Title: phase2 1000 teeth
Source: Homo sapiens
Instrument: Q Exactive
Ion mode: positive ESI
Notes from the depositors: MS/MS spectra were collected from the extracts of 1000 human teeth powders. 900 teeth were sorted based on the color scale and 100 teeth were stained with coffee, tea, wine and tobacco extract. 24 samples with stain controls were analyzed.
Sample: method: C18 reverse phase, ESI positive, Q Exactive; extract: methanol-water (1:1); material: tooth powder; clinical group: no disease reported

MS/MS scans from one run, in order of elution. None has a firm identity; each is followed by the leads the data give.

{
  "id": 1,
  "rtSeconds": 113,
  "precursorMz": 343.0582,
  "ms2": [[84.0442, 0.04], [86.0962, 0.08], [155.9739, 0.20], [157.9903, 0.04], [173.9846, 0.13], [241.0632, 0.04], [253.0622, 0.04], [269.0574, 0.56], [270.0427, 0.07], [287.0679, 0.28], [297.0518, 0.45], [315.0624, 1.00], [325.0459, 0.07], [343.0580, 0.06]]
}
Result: Neutral losses: CO to 315.0624, CH2O2 to 297.0518, C2H2O3 to 269.0574. Ranked ion formulas (unconfirmed): C13H15N2O7S+ (score 0.87, explains 91%). Top candidate: [M+H]+ of C13H14N2O7S. Assuming C13H15N2O7S+: fragments: 315.0624 C12H15N2O6S+, 297.0518 C12H13N2O5S+, 287.0679 C11H15N2O5S+, 270.0427 C11H12NO5S+, 269.0574 C11H13N2O4S+, 253.0622 C11H13N2O3S+, 241.0632 C10H13N2O3S+, 173.9846 C5H4NO4S+, 84.0442 C4H6NO+. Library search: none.

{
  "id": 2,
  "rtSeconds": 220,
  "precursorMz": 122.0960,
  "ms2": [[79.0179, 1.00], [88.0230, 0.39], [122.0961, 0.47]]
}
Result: Tentative composition C8H12N+. Much of the strong signal is not assigned to this ion.

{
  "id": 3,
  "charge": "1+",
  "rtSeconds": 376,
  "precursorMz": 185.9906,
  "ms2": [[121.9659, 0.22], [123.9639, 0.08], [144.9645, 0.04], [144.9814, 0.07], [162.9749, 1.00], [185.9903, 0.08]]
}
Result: Likely inorganic or metal-containing ion. (p = 0.80)

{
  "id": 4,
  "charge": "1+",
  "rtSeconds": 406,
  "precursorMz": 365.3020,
  "ms2": [[81.0699, 0.04, "C6H9+"], [83.0854, 0.03, "C6H11+"], [109.1010, 0.07, "C8H13+"], [365.3030, 1.00, "C23H41O3+ (precursor)"]]
}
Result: Tentative composition C23H41O3+. This ion alone may not settle the call. (p = 0.55)

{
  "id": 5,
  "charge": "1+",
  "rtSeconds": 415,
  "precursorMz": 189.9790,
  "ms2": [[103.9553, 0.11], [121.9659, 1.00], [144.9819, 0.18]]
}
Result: Likely inorganic or metal-containing ion. (p = 0.80)
